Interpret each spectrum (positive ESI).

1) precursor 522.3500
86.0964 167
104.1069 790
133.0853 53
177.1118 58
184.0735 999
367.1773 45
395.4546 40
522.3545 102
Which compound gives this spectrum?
By mass alone: 104.1069 C5H14NO+, 86.0964 C5H12N+. Commonly read as 104.1069 (choline), though other structures fit. Elutes at 5.2 min.

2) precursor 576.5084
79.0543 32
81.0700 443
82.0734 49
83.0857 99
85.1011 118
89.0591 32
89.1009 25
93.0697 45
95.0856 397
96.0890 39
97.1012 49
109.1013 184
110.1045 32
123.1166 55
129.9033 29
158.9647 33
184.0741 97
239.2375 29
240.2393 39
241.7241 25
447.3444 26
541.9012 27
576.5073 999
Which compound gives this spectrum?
By mass alone: 123.1166 C9H15+, 109.1013 C8H13+, 97.1012 C7H13+, 95.0856 C7H11+, 93.0697 C7H9+, 89.0591 C4H9O2+, 85.1011 C6H13+, 83.0857 C6H11+, 81.0700 C6H9+, 79.0543 C6H7+. Elutes at 5.2 min.

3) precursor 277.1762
87.0441 624 C4H7O2+ loss of C8H18N2O3
93.0699 45 C7H9+ loss of C5H16N2O5
135.1164 42 C10H15+ loss of C2H10N2O5
172.0968 999 C8H14NO3+ loss of C4H11NO2
277.1801 50
Annotation?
Tentative composition C12H25N2O5+. Estimated probability 0.90. Elutes at 5.3 min.

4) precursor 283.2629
81.0701 269 C6H9+
83.0858 164 C6H11+
85.0649 103 C5H9O+ loss of C13H26O
85.1013 49 C6H13+ loss of C12H22O2
93.0701 39 C7H9+ loss of C11H26O2
95.0855 342 C7H11+ loss of C11H24O2
97.1013 142 C7H13+ loss of C11H22O2
99.0805 124 C6H11O+ loss of C12H24O
107.0857 112 C8H11+ loss of C10H24O2
109.1012 243 C8H13+ loss of C10H22O2
111.1162 28 C8H15+ loss of C10H20O2
121.1013 142 C9H13+ loss of C9H22O2
123.1167 61 C9H15+ loss of C9H20O2
135.1170 111 C10H15+ loss of C8H20O2
149.1327 38 C11H17+ loss of C7H18O2
151.1472 33 C11H19+ loss of C7H16O2
163.1486 59
177.1638 41
242.2861 33
247.2433 53
265.2167 48
283.2623 999 precursor
Identity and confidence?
Likely formula C18H34O2 ([M+H]+, ion C18H35O2+). Estimated probability 0.84. Elutes at 5.6 min.

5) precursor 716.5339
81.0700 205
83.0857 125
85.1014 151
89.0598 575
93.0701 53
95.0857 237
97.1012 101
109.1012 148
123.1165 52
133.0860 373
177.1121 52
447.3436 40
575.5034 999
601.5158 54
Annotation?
By mass alone: 133.0860 C6H13O3+, 123.1165 C9H15+, 109.1012 C8H13+, 97.1012 C7H13+, 95.0857 C7H11+, 93.0701 C7H9+, 89.0598 C4H9O2+, 85.1014 C6H13+, 83.0857 C6H11+, 81.0700 C6H9+. Commonly read as 133.0860 (polyethylene glycol unit), 89.0598 (polyethylene glycol unit), though other structures fit. Elutes at 5.7 min.

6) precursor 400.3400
81.0700 227 C6H9+
83.0857 84 C6H11+
95.0854 314 C7H11+
97.1012 115 C7H13+
100.8827 52
107.0859 62 C8H11+
109.1012 230 C8H13+
123.1170 81 C9H15+
135.1168 53 C10H15+
151.1475 49 C11H19+
267.7016 53
301.2902 92
311.2936 962 C20H39O2+ loss of CH8NNaO2
319.2982 79
337.3092 999 C20H42NaO2+ loss of CH5NO2
What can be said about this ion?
Tentative composition C21H47NNaO4+. Another ion of the same compound would help confirm this. Estimated probability 0.69. Elutes at 5.7 min.

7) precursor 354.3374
81.0700 837 C6H9+
83.0859 516 C6H11+
97.1008 488 C7H13+
150.0915 999
What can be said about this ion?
Tentative composition C22H44NO2+. Estimated probability 0.88. Elutes at 5.7 min.

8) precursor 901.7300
79.0547 33 C6H7+
81.0701 68 C6H9+
84.9336 27
87.9940 25
89.9012 24
93.0700 31 C7H9+
95.0857 70 C7H11+
107.0848 27 C8H11+
107.9461 34
109.1021 34 C8H13+
503.2926 33
599.5021 122
621.4847 155 C39H66NaO4+
667.9432 35
769.3820 39
901.7277 999 precursor
Identity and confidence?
Tentative composition C57H98NaO6+. Elutes at 5.8 min.

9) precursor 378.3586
85.1012 188 C6H13+
89.0598 999
107.0702 47 C4H11O3+
129.0184 98
133.0859 238
151.0967 788 C6H15O4+
361.3334 118
What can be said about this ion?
Tentatively 2-[2-(2-pentadecoxyethoxy)ethoxy]ethanol, CCCCCCCCCCCCCCCOCCOCCOCCO or a related isomer (C21H44O4, [M+NH4]+). Estimated probability 0.66. Elutes at 5.8 min.
Chance of each structure for C21H44O4 [M+NH4]+: 2-[2-(2-pentadecoxyethoxy)ethoxy]ethanol, CCCCCCCCCCCCCCCOCCOCCOCCO: 66% | other: 34%

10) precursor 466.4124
85.1013 173 C6H13+
89.0598 999
133.0862 465
195.1221 48 C8H19O5+
239.1494 359 C10H23O6+
449.3821 93 C25H53O6+ loss of NH3
Best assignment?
Tentatively CCCCCCCCCCCCCCCOCCOCCOCCOCCOCCO or a related isomer (C25H52O6, [M+NH4]+). Estimated probability 0.52. Elutes at 5.8 min.
Chance of each structure for C25H52O6 [M+NH4]+: CCCCCCCCCCCCCCCOCCOCCOCCOCCOCCO: 52% | other: 48%

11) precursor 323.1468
82.9631 27
85.0284 47 C4H5O2+
100.9971 28
109.1014 32 C8H13+
203.2064 30
251.1250 126 C12H20NaO4+ loss of C3H4O2
284.7387 34
299.8937 31
323.1465 999 precursor
What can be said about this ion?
Tentative composition C15H24NaO6+. Estimated probability 0.71. Elutes at 6.1 min.
Chance of each structure for C15H24O6 [M+Na]+: 2-[2-(2-prop-2-enoyloxypropoxy)propoxy]propyl prop-2-enoate, C=CC(=O)OCC(C)OCC(C)OCC(C)OC(=O)C=C: 11% | other: 89%

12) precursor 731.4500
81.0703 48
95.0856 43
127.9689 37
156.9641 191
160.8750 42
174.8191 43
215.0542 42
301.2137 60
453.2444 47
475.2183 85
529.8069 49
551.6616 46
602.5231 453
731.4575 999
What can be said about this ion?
By mass alone: 95.0856 C7H11+, 81.0703 C6H9+. Elutes at 6.6 min.

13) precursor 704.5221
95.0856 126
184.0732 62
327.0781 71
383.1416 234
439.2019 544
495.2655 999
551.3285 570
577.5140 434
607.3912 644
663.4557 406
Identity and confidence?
Tentative composition C38H75NO8P+. Much of the strong signal is not assigned to this ion. Elutes at 7.7 min.

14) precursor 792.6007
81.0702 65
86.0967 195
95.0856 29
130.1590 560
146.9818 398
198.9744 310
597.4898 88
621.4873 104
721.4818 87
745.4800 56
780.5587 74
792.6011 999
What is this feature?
By mass alone: 130.1590 C8H20N+, 95.0856 C7H11+, 86.0967 C5H12N+, 81.0702 C6H9+. Commonly read as 86.0967 (leucine or isoleucine immonium), though other structures fit. Elutes at 7.7 min.

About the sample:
Species: Zea mays
Acquired on: Q-Exactive
Preparation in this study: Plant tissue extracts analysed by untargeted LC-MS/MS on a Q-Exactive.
Material: root
Treatment: uninoculated control
Time: time point T2
Data set: Corn Time Laps II
